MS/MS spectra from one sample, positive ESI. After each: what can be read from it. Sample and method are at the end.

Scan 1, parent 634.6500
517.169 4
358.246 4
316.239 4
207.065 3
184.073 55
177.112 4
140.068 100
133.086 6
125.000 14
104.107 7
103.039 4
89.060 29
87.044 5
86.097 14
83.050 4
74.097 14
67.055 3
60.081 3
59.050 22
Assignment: By mass alone: 89.060 C4H9O2+, 86.097 C5H12N+, 59.050 C3H7O+. No confident formula. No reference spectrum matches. It comes off at 6.2 min.

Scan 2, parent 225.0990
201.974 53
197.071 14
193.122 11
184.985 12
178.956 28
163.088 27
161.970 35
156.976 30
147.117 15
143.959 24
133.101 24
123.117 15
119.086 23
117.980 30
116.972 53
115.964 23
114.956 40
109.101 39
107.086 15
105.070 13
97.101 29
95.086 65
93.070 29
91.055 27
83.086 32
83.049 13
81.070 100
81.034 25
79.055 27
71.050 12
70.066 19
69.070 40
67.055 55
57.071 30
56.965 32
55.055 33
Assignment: Likely inorganic or metal-containing ion. A better scan would help confirm this. It comes off at 6.2 min.

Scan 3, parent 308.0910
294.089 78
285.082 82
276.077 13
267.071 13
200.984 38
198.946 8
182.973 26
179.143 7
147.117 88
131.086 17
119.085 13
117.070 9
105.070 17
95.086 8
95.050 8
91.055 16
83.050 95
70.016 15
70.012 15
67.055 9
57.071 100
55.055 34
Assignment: By mass alone: 131.086 C10H11+, 57.071 C4H9+, 55.055 C4H7+. No confident formula. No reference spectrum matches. It comes off at 6.2 min.

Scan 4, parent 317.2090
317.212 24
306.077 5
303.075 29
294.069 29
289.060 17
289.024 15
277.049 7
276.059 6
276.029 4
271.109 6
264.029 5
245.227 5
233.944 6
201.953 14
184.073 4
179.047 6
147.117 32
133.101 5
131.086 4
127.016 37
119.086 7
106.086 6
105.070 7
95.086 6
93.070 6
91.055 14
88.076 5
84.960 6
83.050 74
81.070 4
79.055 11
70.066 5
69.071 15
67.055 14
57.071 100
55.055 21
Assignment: Tentative composition C20H29O3+. A better scan would help confirm this. It comes off at 6.2 min.

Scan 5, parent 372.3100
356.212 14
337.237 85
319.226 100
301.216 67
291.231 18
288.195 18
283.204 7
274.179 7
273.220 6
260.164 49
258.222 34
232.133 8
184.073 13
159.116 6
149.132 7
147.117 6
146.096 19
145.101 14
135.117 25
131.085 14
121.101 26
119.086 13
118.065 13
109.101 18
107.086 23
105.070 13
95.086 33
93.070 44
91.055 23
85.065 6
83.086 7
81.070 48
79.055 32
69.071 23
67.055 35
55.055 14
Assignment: The ion is C21H42NO4+. Likely class: Fatty Acyls. A better scan would help confirm this. It comes off at 6.2 min.

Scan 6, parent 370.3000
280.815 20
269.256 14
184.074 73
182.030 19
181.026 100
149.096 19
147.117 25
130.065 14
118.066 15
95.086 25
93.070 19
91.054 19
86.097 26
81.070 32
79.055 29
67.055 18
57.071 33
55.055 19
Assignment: By mass alone: 81.070 C6H9+, 79.055 C6H7+, 57.071 C4H9+. No confident formula. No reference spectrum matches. It comes off at 6.2 min.

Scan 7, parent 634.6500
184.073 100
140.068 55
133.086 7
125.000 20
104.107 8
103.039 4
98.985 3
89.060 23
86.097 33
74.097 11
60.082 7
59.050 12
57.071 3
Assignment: By mass alone: 89.060 C4H9O2+, 86.097 C5H12N+, 59.050 C3H7O+. No confident formula. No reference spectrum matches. It comes off at 6.3 min.

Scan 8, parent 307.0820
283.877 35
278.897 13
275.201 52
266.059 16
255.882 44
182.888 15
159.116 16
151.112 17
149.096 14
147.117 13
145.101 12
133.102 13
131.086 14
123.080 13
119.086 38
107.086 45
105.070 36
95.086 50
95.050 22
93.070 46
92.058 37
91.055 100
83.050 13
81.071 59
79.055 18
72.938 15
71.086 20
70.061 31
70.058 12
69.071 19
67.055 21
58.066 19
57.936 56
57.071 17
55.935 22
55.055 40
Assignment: Tentative composition C15H15O7+. This spectrum alone may not be enough to confirm it. It comes off at 6.3 min.

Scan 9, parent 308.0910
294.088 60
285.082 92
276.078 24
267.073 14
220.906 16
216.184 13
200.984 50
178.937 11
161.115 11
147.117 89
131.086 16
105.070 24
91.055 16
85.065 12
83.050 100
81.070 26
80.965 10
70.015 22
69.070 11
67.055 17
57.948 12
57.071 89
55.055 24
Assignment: By mass alone: 81.070 C6H9+, 57.071 C4H9+, 55.055 C4H7+. No confident formula. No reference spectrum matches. It comes off at 6.3 min.

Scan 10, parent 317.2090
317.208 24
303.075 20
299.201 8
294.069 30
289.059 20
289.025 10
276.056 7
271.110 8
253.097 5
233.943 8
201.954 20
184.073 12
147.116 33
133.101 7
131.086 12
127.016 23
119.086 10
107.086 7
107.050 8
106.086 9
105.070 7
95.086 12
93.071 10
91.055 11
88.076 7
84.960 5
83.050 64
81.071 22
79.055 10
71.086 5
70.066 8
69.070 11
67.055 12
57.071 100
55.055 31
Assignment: Tentative composition C20H29O3+. A better scan would help confirm this. It comes off at 6.3 min.

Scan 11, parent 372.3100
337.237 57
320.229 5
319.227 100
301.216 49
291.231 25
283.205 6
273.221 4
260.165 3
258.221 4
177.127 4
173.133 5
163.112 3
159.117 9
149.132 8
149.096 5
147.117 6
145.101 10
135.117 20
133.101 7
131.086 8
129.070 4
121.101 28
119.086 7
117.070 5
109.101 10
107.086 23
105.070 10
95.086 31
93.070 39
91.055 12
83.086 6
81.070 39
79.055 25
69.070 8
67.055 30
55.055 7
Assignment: Tentative composition C21H42NO4+. Likely class: Fatty Acyls. A better scan would help confirm this. It comes off at 6.3 min.

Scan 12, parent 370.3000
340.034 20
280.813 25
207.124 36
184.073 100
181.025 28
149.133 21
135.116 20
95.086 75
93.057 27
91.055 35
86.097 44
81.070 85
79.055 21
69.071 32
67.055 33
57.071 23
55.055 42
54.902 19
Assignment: By mass alone: 95.086 C7H11+, 86.097 C5H12N+, 81.070 C6H9+. No confident formula. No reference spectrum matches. It comes off at 6.3 min.

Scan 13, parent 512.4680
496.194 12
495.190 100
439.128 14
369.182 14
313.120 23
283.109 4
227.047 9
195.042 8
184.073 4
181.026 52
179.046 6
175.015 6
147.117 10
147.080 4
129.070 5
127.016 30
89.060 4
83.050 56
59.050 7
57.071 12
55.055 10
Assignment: By mass alone: 59.050 C3H7O+, 57.071 C4H9+, 55.055 C4H7+. No confident formula. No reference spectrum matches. It comes off at 6.3 min.

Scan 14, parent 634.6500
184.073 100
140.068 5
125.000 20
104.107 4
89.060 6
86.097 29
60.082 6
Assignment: By mass alone: 89.060 C4H9O2+, 86.097 C5H12N+, 60.082 C3H10N+. No confident formula. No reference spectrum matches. It comes off at 6.3 min.

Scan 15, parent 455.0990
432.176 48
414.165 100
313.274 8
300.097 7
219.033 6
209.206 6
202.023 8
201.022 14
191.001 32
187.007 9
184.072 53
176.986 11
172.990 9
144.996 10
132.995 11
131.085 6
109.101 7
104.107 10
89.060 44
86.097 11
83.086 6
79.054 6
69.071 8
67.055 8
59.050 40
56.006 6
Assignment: By mass alone: 89.060 C4H9O2+, 86.097 C5H12N+, 59.050 C3H7O+. No confident formula. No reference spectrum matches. It comes off at 6.3 min.

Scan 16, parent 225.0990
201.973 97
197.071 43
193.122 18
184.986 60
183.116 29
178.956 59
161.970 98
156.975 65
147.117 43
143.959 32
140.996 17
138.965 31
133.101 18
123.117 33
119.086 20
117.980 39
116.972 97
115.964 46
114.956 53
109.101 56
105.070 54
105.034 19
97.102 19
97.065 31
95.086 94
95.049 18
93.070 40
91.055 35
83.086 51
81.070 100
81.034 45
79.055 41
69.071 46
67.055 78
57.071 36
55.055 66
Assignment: Likely inorganic or metal-containing ion. A better scan would help confirm this. It comes off at 6.3 min.

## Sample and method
Source: Papio
Acquired on: Q Exactive
Study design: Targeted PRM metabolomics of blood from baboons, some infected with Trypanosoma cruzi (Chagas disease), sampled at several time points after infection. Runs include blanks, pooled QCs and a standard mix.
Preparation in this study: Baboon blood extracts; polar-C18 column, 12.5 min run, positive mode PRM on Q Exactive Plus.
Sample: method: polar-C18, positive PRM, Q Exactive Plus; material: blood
Dataset: Massive UTEP BB Pos PRM 04192019
